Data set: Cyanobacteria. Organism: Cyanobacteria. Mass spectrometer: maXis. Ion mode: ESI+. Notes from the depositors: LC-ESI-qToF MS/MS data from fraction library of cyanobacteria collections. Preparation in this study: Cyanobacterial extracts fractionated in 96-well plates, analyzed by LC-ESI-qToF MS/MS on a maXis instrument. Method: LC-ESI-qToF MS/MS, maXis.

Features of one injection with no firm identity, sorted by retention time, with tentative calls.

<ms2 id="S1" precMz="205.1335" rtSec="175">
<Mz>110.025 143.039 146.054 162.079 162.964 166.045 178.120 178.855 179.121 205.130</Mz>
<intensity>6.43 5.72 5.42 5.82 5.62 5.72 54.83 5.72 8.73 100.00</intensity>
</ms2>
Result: Best ion formula, uncertain: C10H18N2NaO+. A better scan would help confirm this. Estimated probability 0.82.
Peak assignments: m/z 205.130 precursor; m/z 178.120 C9H17NNaO+ (loss of HCN)

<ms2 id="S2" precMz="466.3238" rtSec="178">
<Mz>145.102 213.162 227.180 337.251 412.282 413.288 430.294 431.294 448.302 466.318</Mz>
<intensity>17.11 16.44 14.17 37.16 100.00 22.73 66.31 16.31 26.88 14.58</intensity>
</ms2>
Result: [M+H]+ of C26H43NO6, probably glycocholic acid, CC(CCC(=O)NCC(=O)O)C1CCC2C3C(O)CC4CC(O)CCC4(C)C3CC(O)C12C. Estimated probability 0.75.
Possible structures for C26H43NO6 [M+H]+ (probability): glycocholic acid, CC(CCC(=O)NCC(=O)O)C1CCC2C3C(O)CC4CC(O)CCC4(C)C3CC(O)C12C 75%; CC(CCC(=O)NCC(=O)O)C1CCC2C3(O)CCC4CC(O)CCC4(C)C3CC(O)C12C 9%; something else 16%
Peak assignments: m/z 466.318 precursor; m/z 448.302 C26H42NO5+ (loss of H2O); m/z 430.294 C26H40NO4+ (loss of 2 H2O); m/z 412.282 C26H38NO3+ (loss of 3 H2O); m/z 337.251 C24H33O+; m/z 227.180 C17H23+; m/z 213.162 C16H21+; m/z 145.102 C11H13+

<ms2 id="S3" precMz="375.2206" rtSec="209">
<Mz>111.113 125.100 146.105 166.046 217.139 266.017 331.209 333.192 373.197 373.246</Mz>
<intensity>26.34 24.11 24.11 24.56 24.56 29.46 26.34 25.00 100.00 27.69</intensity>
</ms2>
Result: Best ion formula, uncertain: C22H31O5+. A better scan would help confirm this. Much of the strong signal is not assigned to this ion.

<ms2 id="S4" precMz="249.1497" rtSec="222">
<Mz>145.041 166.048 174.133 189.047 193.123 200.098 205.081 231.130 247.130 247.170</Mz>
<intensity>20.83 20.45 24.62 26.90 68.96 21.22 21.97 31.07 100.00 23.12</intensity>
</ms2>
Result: Best ion formula, uncertain: C15H21O3+. A better scan would help confirm this.

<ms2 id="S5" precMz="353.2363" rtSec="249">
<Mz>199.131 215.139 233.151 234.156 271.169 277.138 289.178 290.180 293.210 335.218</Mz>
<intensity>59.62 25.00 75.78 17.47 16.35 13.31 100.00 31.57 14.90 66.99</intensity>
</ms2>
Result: Best ion formula, uncertain: C20H33O5+. A better scan would help confirm this. Estimated probability 0.64.
Peak assignments: m/z 335.218 C20H31O4+ (loss of H2O); m/z 293.210 C18H29O3+ (loss of C2H4O2); m/z 289.178 C18H25O3+ (loss of C2H8O2); m/z 271.169 C18H23O2+ (loss of C2H10O3); m/z 233.151 C15H21O2+; m/z 199.131 C11H19O3+

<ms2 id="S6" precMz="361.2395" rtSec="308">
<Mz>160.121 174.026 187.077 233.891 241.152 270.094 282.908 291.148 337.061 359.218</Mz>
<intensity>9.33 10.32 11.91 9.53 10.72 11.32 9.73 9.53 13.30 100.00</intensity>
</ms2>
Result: Best ion formula, uncertain: C20H34NaO4+. A better scan would help confirm this.

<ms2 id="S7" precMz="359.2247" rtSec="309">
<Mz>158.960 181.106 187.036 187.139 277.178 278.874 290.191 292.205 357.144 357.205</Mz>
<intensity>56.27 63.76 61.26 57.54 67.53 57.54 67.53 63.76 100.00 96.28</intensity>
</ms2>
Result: Best ion formula, uncertain: C22H31O4+. A better scan would help confirm this.

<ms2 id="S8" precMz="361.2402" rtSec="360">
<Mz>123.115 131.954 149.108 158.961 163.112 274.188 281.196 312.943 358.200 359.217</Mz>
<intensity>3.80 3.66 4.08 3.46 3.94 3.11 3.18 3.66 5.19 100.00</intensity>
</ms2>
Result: Best ion formula, uncertain: C22H33O4+. A better scan would help confirm this.
